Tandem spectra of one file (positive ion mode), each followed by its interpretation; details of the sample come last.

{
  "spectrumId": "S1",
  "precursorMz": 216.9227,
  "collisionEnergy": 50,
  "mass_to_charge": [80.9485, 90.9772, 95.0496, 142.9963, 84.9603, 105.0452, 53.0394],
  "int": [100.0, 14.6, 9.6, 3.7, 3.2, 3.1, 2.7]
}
Probably not a sample metabolite as such: salt cluster ion, C2H2O4ClNa4+. Retention time: 44 s.

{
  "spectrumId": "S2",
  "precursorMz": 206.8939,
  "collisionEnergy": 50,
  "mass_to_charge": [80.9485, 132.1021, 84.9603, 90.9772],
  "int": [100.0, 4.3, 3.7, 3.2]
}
Reads as inorganic or metal-containing ion. Retention time: 44 s.

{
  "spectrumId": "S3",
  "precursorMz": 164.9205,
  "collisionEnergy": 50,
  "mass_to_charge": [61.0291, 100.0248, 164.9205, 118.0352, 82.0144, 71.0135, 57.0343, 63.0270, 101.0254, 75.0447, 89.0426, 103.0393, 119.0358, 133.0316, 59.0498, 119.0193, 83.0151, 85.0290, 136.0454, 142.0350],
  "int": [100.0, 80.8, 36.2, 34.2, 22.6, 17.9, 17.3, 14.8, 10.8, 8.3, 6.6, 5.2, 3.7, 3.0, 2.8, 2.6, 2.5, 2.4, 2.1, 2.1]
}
Unassigned. Retention time: 44 s.

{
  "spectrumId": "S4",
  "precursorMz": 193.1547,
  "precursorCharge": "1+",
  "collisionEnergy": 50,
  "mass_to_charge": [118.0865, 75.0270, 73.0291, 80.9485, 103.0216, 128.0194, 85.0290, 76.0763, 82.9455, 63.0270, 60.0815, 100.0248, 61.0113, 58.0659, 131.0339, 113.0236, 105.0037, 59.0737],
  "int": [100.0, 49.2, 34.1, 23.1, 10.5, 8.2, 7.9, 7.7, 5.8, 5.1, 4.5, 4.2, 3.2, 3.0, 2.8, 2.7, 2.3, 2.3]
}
Best ion formula, uncertain: C8H21N2O3+. The spectrum may be mixed. Retention time: 44 s.
Peak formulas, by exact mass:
  60.0815 C3H10N+
  73.0291 C3H5O2+
  76.0763 C3H10NO+
  85.0290 C4H5O2+
  118.0865 C5H12NO2+ (C3H9NO lost)

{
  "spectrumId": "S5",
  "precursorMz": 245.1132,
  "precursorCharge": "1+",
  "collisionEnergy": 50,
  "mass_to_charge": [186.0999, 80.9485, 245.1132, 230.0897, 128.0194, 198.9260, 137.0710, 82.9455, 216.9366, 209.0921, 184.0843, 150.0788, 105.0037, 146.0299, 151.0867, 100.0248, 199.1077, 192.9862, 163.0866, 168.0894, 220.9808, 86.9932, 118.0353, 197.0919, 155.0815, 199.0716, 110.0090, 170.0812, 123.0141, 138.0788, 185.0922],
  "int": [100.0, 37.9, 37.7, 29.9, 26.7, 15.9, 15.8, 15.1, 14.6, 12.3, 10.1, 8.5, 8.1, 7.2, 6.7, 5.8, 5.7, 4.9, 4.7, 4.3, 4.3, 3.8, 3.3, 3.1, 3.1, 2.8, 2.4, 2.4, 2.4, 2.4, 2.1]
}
[M+H]+ of C10H16N2O5, probably Palythine, COC1=C(NCC(=O)O)CC(O)(CO)CC1=N. Class: Carboxylic acids and derivatives. The spectrum may be mixed. Retention time: 44 s.
Peak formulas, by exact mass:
  137.0710 C7H9N2O+
  151.0867 C8H11N2O+ (C2H6O4 lost)
  163.0866 C9H11N2O+ (CH6O4 lost)
  184.0843 C8H12N2O3+•
  199.1077 C9H15N2O3+ (CH2O2 lost)
  209.0921 C10H13N2O3+ (2 H2O lost)
  230.0897 C9H14N2O5+•
  245.1132 precursor
Candidates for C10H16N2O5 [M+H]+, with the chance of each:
  73% Palythine, COC1=C(NCC(=O)O)CC(O)(CO)CC1=N
  27% something else

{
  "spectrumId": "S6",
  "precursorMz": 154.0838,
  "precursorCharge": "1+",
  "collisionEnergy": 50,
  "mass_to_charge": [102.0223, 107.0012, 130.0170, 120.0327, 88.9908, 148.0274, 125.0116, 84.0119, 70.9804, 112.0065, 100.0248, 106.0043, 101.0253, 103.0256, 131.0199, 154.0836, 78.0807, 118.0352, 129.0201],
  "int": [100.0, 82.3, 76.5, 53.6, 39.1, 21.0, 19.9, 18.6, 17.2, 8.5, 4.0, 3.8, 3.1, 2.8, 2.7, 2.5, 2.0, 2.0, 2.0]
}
Ion formula C6H13NNaO2+; adduct and structure open. Another ion of the same compound would help confirm this. Some main peaks are unassigned, so the spectrum may be mixed. The spectrum may be mixed. Retention time: 45 s.

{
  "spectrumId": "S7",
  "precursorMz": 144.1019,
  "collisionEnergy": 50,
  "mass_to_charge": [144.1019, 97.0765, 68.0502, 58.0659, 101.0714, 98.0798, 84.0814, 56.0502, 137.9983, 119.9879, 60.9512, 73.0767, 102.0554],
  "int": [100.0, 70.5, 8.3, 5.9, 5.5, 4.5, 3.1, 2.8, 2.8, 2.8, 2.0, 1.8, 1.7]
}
Best ion formula, uncertain: C7H14NO2+. Retention time: 45 s.

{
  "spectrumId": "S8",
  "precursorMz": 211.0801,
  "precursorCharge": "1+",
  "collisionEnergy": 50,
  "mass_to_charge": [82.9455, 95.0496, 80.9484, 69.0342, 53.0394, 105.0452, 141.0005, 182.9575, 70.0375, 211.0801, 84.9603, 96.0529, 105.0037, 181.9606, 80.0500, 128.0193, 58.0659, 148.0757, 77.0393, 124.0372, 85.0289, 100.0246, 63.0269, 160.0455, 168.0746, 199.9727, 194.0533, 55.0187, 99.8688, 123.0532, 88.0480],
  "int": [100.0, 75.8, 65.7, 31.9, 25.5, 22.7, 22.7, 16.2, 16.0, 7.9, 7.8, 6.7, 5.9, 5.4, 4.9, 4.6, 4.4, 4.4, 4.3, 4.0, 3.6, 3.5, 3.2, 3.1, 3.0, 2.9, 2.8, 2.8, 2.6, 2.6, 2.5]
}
No confident match or formula. Retention time: 45 s.

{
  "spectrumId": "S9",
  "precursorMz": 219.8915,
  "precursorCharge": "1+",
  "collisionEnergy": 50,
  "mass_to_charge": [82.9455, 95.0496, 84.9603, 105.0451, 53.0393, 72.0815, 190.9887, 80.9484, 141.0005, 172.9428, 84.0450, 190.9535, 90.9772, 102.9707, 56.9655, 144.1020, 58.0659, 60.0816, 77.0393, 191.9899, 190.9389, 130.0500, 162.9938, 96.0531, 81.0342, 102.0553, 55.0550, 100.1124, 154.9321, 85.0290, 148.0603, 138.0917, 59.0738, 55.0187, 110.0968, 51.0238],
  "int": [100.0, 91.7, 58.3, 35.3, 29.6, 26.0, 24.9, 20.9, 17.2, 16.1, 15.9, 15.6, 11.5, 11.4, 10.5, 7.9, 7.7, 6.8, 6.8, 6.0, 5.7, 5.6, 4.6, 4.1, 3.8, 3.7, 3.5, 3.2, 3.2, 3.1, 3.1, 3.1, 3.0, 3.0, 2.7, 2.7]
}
No annotation. Retention time: 45 s.

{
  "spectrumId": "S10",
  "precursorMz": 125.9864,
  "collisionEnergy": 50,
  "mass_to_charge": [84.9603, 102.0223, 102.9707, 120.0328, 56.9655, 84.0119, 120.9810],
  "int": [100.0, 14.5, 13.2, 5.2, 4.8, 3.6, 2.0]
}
Probably not a sample metabolite as such: calcium adduct ion, CaC3H4NO2+. Retention time: 45 s.

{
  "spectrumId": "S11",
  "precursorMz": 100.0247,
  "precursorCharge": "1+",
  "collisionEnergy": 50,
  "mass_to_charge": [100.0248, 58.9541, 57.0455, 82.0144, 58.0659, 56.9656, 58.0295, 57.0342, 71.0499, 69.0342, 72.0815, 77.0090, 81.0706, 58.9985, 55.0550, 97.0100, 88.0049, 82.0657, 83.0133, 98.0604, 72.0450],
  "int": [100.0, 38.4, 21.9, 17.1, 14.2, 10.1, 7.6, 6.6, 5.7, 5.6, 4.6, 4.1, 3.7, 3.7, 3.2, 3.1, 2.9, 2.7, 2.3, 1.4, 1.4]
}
Precursor loses H2O to 82.0144. Retention time: 46 s.

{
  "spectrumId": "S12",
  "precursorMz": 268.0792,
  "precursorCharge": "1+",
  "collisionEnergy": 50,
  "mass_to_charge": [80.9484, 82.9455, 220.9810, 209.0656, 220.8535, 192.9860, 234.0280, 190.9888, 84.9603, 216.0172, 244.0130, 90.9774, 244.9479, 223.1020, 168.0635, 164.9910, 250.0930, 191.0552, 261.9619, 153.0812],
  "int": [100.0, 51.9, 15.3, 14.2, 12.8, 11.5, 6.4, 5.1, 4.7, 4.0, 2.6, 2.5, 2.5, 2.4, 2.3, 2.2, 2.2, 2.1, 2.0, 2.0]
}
Ion formula C10H15NNaO6+; adduct and structure open. Another ion of the same compound would help confirm this. Some main peaks are unassigned, so the spectrum may be mixed. The spectrum may be mixed. Retention time: 46 s.

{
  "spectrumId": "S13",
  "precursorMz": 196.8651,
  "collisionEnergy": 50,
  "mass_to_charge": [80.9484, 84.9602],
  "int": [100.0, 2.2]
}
Probably not a sample metabolite as such: salt cluster ion, Cl3Na4+. A better scan would help confirm this. Retention time: 46 s.

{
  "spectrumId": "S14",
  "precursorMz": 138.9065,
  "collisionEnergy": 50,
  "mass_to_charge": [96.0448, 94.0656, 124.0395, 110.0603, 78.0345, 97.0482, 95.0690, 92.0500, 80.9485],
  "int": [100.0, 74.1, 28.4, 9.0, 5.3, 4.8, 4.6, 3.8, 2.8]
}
No confident match or formula. The spectrum may be mixed. Retention time: 46 s.

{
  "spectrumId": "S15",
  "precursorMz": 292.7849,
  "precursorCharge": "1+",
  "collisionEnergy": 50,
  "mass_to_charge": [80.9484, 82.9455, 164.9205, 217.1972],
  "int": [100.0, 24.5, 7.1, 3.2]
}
Reads as inorganic or metal-containing ion. Retention time: 46 s.

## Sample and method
Instrument: Thermo Q Exactive HF hybrid Orbitrap
Run type: pooled QC
Sample metadata: material: Phytoplankton
Study: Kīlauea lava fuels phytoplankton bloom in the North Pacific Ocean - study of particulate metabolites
